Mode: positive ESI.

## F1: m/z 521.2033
71.0497 9 C4H7O+
85.0290 14 C4H5O2+
129.0544 4 C6H9O3+
137.0596 65 C8H9O2+
191.0697 5 C11H11O3+
203.0700 100 C12H11O3+
221.0798 8
233.0809 35 C13H13O4+
286.0823 6
307.0955 7
311.1301 5
327.1218 12 C19H19O5+ loss of C7H14O6
339.1226 19 C20H19O5+ loss of C6H14O6
357.1327 81 C20H21O6+ loss of C6H12O5
375.1432 77 C20H23O7+ loss of C6H10O4
Result: Ion C26H33O11+, likely [M+H]+ of C26H32O11; structure open. tR 4.4 min.

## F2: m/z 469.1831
81.0340 15 C5H5O+
83.0497 5 C5H7O+
99.0443 6 C5H7O2+
109.0286 8 C6H5O2+
127.0390 4 C6H7O3+
191.0813 59 C10H11N2O2+
271.1070 4 C15H15N2O3+ loss of C6H14O7
289.1178 20 C15H17N2O4+ loss of C6H12O6
307.1284 100 C15H19N2O5+ loss of C6H10O5
325.1389 88 C15H21N2O6+ loss of C6H8O4
331.1285 20 C17H19N2O5+ loss of C4H10O5
349.1387 16 C17H21N2O6+ loss of C4H8O4
371.1595 6 C20H23N2O5+ loss of CH6O5
389.1702 8 C20H25N2O6+ loss of CH4O4
397.1389 14 C21H21N2O6+ loss of H8O4
415.1496 26 C21H23N2O7+ loss of 3 H2O
433.1599 26 C21H25N2O8+ loss of 2 H2O
451.1707 23 C21H27N2O9+ loss of H2O
Result: Best ion formula, uncertain: C21H29N2O10+. tR 4.4 min.

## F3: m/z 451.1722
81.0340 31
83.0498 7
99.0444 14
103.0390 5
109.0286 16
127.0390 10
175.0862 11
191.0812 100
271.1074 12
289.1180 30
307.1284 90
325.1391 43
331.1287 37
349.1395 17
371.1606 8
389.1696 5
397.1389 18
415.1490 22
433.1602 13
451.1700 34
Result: Ranked ion formulas (unconfirmed): C21H27N2O9+ (100% of fragment height). Top candidate: [M+H]+ of C21H26N2O9. Assuming C21H27N2O9+: assigned ions: 433.1602 C21H25N2O8+, 415.1490 C21H23N2O7+, 397.1389 C21H21N2O6+, 389.1696 C20H25N2O6+, 371.1606 C20H23N2O5+, 349.1395 C17H21N2O6+, 331.1287 C17H19N2O5+, 325.1391 C15H21N2O6+, 307.1284 C15H19N2O5+, 289.1180 C15H17N2O4+, 271.1074 C15H15N2O3+, 191.0812 C10H11N2O2+, 175.0862 C10H11N2O+, 127.0390 C6H7O3+, 109.0286 C6H5O2+, 103.0390 C4H7O3+, 99.0444 C5H7O2+, 83.0498 C5H7O+, 81.0340 C5H5O+. tR 4.4 min.

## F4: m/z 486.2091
81.0339 6 C5H5O+
109.0292 8 C6H5O2+
110.0525 5
191.0817 30 C10H11N2O2+
236.0734 5
254.0139 6 C6H8NO10+
289.1176 18 C15H17N2O4+ loss of C6H15NO6
307.1284 90 C15H19N2O5+ loss of C6H13NO5
325.1389 100 C15H21N2O6+ loss of C6H11NO4
331.1284 21
334.8142 7
334.8493 11
334.8859 5
349.1401 25 C17H21N2O6+ loss of C4H11NO4
371.1577 7
389.1706 13 C20H25N2O6+ loss of CH7NO4
397.1395 18 C21H21N2O6+ loss of H11NO4
407.1792 8
415.1486 39 C21H23N2O7+ loss of H9NO3
423.1271 7
433.1605 45 C21H25N2O8+ loss of 2 H2O + NH3
451.1702 57 C21H27N2O9+ loss of H2O + NH3
Result: Ion C21H32N3O10+, likely [M+NH4]+ of C21H28N2O10; structure open. tR 4.4 min.

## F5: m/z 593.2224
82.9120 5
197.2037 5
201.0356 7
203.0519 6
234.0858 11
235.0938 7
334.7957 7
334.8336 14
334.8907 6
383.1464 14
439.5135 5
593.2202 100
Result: The ion is C27H38NaO13+. This scan alone may not settle the call. tR 4.5 min.

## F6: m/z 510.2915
115.0392 18 C5H7O3+
133.0494 17 C5H9O4+
135.1171 8 C10H15+
153.1272 100 C10H17O+
510.2904 12 precursor
Result: Best ion formula, uncertain: C23H44NO11+. tR 4.5 min.

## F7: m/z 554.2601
85.0288 6 C4H5O2+
233.1169 16 C14H17O3+
249.1117 100 C14H17O4+
251.1273 11 C14H19O4+
Result: [M+NH4]+ of C27H36O11; a weak lead is COc1cc(C2c3c(cc(OC)c(O)c3OC)CC(CO)C2COC2OC(C)C(O)C(O)C2O)ccc1O or something close to it. Class: Lignan glycosides. tR 4.6 min.

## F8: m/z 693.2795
166.0859 19 C9H12NO2+
188.0323 7
241.7405 6
243.1131 7 C14H15N2O2+
285.1231 47 C16H17N2O3+
295.8466 7
301.1176 10 C16H17N2O4+
303.1334 62 C16H19N2O4+
313.1173 15 C17H17N2O4+
319.1274 15 C13H21NO8+•
329.1141 11 C17H17N2O5+
331.1284 100 C17H19N2O5+
334.8155 20
341.1127 52 C18H17N2O5+
373.1394 10 C19H21N2O6+
407.8303 5
423.0045 9
583.2178 24
601.2267 9
643.2387 7 C34H35N4O9+ loss of CH6O2
670.4992 7
Result: Best ion formula, uncertain: C35H41N4O11+. This scan alone may not settle the call. tR 4.7 min.

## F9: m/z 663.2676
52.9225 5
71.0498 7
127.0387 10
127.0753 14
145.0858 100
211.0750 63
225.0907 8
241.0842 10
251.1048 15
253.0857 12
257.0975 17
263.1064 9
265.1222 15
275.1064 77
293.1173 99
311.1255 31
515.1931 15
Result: Ranked ion formulas (unconfirmed): C24H48NaO19+ (97% of fragment height). Small ions: 71.0498 C4H7O+. tR 5.0 min.

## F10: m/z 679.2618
71.0498 8 C4H7O+
113.0597 5 C6H9O2+
127.0393 11 C6H7O3+
127.0755 15 C7H11O2+
145.0858 100 C7H13O3+
211.0752 20 C14H11O2+
223.0752 7 C15H11O2+
239.1071 7 C16H15O2+
241.0858 12 C15H13O3+
249.0905 16 C17H13O2+
253.0860 20 C16H13O3+
261.0906 14 C18H13O2+
263.1062 14 C18H15O2+
267.1019 13 C17H15O3+
273.0906 10 C19H13O2+
279.1017 21 C18H15O3+
281.1172 12 C18H17O3+
291.1014 26 C19H15O3+
309.1116 29 C19H17O4+
327.1218 9 C19H19O5+
334.8831 6
531.1823 7
Result: Best ion formula, uncertain: C33H43O15+. Another ion of the same compound would help confirm this. tR 5.0 min.

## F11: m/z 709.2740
204.0652 100 C11H10NO3+
300.1101 10
318.1203 17 C13H20NO8+
325.1173 23 C18H17N2O4+
334.8376 6
334.8790 9
336.1315 5
357.1434 19 C19H21N2O5+
Result: Best ion formula, uncertain: C35H41N4O12+. tR 5.0 min.
Ranked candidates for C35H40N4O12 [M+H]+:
COC(=O)C1C(=O)c2c([nH]c(Cc3[nH]c(C=O)c(C)c3CCO)c2C)C1c1[nH]c(CC2NC(=O)C(C(O)CO)=C2C(=O)O)c(C)c1CCC(=O)O (in silico) 0.12
none of these 0.88

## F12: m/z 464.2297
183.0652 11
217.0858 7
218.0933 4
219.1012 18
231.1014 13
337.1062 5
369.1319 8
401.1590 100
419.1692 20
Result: Ranked ion formulas (unconfirmed): C24H34NO8+ (84% of fragment height). tR 5.4 min.

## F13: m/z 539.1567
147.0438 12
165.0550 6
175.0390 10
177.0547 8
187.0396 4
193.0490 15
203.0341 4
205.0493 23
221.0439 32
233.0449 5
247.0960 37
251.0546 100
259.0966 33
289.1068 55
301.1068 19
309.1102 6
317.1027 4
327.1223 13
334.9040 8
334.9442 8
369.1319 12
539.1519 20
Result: Ranked ion formulas (unconfirmed): C28H27O11+ (90% of fragment height). tR 5.6 min.

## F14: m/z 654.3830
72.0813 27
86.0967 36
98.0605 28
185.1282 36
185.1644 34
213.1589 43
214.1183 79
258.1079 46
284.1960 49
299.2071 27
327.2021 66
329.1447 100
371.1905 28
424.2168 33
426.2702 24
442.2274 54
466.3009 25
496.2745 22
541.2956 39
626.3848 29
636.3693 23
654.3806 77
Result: Small ions: 98.0605 C5H8NO+, 86.0967 C5H12N+, 72.0813 C4H10N+. Commonly read as 86.0967 (leucine or isoleucine immonium), though other structures fit. tR 5.9 min.

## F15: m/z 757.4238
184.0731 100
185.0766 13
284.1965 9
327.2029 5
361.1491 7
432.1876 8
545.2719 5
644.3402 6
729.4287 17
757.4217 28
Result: Ranked ion formulas (unconfirmed): C36H61N4O13+ (93% of fragment height); C39H62N2NaO11+ (97% of fragment height). Losses from the precursor: CO to 729.4287. tR 6.7 min.

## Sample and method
Organism: Desmodium canadense
Acquired on: Orbitrap Fusion
Study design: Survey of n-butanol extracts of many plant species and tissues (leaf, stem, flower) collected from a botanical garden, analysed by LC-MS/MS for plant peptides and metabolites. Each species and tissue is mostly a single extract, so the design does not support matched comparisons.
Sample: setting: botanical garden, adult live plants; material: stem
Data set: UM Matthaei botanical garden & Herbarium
